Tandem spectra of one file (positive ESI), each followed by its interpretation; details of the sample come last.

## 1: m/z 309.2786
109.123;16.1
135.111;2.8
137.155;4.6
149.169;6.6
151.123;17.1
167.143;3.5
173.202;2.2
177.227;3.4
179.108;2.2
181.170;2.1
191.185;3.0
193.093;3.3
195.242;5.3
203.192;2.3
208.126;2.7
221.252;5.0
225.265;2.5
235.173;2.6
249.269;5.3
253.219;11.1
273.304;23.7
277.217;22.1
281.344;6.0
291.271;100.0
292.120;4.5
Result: Likely formula C20H36O2 ([M+H]+, ion C20H37O2+). RT = 798 s

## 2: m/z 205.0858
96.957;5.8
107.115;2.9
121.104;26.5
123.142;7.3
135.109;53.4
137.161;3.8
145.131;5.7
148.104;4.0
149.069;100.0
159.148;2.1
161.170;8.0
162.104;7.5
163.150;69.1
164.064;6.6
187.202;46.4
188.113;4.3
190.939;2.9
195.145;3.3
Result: Ion formula C12H13O3+; adduct and structure open. A better scan would help confirm this. Much of the strong signal is not assigned to this ion. RT = 816 s

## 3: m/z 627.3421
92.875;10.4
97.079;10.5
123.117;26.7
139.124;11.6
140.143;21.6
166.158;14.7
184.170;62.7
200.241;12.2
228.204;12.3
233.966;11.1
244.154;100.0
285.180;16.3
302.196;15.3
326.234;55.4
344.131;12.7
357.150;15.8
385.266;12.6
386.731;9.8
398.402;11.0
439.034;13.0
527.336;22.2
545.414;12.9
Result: Low-mass fragments fit 140.143 C9H18N+, 139.124 C8H15N2+, 123.117 C9H15+. Formula: undetermined. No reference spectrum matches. RT = 809 s

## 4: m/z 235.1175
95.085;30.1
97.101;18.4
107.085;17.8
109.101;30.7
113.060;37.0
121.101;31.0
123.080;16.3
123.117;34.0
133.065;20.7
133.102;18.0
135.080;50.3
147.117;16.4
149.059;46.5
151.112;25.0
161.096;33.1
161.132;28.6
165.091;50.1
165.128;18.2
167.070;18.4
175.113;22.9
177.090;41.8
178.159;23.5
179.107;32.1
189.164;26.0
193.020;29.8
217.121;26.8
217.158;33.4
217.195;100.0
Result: Low-mass fragments fit 97.101 C7H13+, 95.085 C7H11+. Formula: undetermined. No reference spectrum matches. RT = 749 s

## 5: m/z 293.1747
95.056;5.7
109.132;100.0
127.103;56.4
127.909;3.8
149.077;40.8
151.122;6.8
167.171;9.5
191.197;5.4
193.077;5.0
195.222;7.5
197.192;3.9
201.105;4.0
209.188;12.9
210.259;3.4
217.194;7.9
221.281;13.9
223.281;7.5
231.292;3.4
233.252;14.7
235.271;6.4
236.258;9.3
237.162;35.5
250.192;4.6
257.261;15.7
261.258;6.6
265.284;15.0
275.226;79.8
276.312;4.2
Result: Ion formula C17H25O4+; adduct and structure open. A better scan would help confirm this. Much of the strong signal is not assigned to this ion. RT = 778 s

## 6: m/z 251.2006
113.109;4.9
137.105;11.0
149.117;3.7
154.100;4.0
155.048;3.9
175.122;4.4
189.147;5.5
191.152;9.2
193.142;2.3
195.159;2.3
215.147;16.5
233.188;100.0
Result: Ion formula C16H27O2+; adduct and structure open. A better scan would help confirm this. RT = 780 s

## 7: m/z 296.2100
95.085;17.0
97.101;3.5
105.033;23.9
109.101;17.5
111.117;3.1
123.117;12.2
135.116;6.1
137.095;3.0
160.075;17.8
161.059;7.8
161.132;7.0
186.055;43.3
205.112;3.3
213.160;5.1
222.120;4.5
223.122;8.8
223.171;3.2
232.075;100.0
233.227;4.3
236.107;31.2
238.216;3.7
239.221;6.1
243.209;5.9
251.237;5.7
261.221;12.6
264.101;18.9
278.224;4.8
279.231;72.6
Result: Low-mass fragments fit 161.132 C12H17+, 135.116 C10H15+, 123.117 C9H15+, 109.101 C8H13+, 95.085 C7H11+. Formula: undetermined. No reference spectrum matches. RT = 761 s

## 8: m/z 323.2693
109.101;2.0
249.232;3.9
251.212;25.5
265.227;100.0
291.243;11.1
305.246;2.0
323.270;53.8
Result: Neutral losses: CH4O to 291.243. Tentative formulas, best first: C19H35N2O2+, score 0.76. If right, neutral C19H34N2O2, [M+H]+. If C19H35N2O2+: main product ions: 291.243 C18H31N2O+, 265.227 C16H29N2O+, 251.212 C15H27N2O+. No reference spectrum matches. RT = 830 s

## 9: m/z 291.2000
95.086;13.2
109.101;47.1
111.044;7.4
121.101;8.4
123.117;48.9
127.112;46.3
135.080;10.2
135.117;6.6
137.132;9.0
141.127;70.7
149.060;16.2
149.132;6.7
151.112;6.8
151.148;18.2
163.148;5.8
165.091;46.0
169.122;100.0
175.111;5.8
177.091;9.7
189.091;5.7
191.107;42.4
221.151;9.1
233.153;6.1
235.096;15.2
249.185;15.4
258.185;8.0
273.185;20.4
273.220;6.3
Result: Formula: undetermined. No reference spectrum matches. RT = 794 s

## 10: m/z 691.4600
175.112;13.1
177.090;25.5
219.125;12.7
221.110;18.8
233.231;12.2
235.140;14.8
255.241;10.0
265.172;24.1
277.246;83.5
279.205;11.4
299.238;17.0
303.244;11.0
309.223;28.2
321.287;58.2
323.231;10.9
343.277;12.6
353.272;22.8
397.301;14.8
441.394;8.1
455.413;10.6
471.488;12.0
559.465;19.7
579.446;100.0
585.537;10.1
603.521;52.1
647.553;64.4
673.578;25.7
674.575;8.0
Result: Ion formula C36H67O12+; adduct and structure open. A better scan would help confirm this. Much of the strong signal is not assigned to this ion. RT = 836 s

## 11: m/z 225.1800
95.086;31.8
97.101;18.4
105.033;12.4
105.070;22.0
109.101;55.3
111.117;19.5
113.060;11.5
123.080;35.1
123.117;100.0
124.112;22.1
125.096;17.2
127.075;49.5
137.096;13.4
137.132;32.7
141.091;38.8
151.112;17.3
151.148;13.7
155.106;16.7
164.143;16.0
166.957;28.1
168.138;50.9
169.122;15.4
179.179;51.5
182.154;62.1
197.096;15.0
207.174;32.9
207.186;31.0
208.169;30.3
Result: Formula: undetermined. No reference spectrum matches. RT = 781 s

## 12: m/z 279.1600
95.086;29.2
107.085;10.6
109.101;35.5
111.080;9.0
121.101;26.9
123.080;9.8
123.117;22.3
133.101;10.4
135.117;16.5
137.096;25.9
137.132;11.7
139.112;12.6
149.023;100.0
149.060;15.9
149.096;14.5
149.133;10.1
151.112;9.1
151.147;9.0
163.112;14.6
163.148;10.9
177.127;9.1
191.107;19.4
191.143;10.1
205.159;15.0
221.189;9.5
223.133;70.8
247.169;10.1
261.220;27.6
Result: Tentative composition C16H23O4+. Confidence 0.86. RT = 763 s.
Peaks: 95.086 C7H11+; 107.085 C8H11+; 109.101 C8H13+; 111.080 C7H11O+; 121.101 C9H13+; 123.080 C8H11O+; 123.117 C9H15+; 133.101 C10H13+; 135.117 C10H15+; 137.096 C9H13O+; 137.132 C10H17+; 139.112 C9H15O+; 149.023 C8H5O3+; 149.060 C9H9O2+; 149.096 C10H13O+; 149.133 C11H17+; 151.112 C10H15O+; 151.147 C11H19+; 163.112 C11H15O+; 163.148 C12H19+; 177.127 C12H17O+; 191.107 C12H15O2+; 191.143 C13H19O+; 205.159 C14H21O+; 223.133 C13H19O3+

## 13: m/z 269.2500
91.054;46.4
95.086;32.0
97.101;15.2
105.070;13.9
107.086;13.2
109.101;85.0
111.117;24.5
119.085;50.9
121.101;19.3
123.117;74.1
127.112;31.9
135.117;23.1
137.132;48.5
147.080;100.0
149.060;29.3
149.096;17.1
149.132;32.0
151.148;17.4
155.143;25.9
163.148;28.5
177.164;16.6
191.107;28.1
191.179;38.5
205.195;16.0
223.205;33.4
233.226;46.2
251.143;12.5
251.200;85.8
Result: Formula: undetermined. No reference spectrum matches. RT = 819 s

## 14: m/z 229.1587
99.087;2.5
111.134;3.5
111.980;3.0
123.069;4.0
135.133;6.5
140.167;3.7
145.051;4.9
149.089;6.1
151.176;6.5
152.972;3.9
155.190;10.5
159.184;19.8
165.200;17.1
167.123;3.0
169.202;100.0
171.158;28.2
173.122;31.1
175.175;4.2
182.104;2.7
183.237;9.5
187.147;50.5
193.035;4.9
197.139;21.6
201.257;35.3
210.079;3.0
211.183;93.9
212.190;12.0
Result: Ion formula C16H21O+; adduct and structure open. A better scan would help confirm this. Much of the strong signal is not assigned to this ion. RT = 781 s

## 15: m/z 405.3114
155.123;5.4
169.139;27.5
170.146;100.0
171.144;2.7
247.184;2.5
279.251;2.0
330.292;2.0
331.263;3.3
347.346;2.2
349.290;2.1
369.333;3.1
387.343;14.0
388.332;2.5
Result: Tentative composition C24H41N2O3+. A better scan would help confirm this. Much of the strong signal is not assigned to this ion. RT = 812 s

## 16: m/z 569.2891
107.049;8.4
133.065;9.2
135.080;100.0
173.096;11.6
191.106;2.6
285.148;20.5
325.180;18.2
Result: Tentatively CC(C)(c1ccc(O)cc1)c1ccc(OCC(O)COc2ccc(C(C)(C)c3ccc(OCC4CO4)cc3)cc2)cc1 or a related isomer (C36H40O6, [M+H]+). Likely class: Benzene and substituted derivatives. Confidence 0.51. RT = 802 s.
Peaks: 107.049 C7H7O+; 133.065 C9H9O+; 135.080 C9H11O+; 173.096 C12H13O+; 285.148 C18H21O3+; 325.180 C21H25O3+
Chance of each structure for C36H40O6 [M+H]+: 0.30 CC1(C)c2ccc(cc2)OCC(O)COc2ccc(cc2)C(C)(C)c2ccc(cc2)OCC(O)COc2ccc1cc2; 0.25 CC(C)(c1ccc(O)cc1)c1ccc(OCC(O)COc2ccc(C(C)(C)c3ccc(OCC4CO4)cc3)cc2)cc1; 0.45 other

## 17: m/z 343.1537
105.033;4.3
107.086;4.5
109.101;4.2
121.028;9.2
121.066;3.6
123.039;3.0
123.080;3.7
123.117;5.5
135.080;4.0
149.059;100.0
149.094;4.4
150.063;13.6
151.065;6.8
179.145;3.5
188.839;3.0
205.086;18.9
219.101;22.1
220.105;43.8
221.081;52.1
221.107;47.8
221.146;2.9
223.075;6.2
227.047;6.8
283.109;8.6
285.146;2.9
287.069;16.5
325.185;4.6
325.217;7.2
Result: Probably not a sample metabolite as such: calcium adduct ion, CaC14H27N2O5+. Confidence 0.51. RT = 751 s

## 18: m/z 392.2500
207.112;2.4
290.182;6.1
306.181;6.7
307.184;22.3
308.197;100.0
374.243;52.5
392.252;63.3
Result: Tentative formulas, best first: C19H35N3NaO4+, score 0.10. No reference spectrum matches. RT = 754 s

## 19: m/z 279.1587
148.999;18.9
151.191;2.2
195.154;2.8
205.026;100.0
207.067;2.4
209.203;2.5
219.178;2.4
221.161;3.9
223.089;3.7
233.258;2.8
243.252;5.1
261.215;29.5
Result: Ion formula C16H23O4+; adduct and structure open. A better scan would help confirm this. Much of the strong signal is not assigned to this ion. RT = 826 s

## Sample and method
Organism: Homo sapiens
Mass spectrometer: LTQ Orbitrap Velos
Study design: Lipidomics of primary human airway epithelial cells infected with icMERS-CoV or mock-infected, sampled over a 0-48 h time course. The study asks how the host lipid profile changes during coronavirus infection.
Material: primary human airway epithelial cells
Time: 0 h
Method: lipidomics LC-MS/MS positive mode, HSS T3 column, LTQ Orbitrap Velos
Treatment: icMERS-CoV infection
Project: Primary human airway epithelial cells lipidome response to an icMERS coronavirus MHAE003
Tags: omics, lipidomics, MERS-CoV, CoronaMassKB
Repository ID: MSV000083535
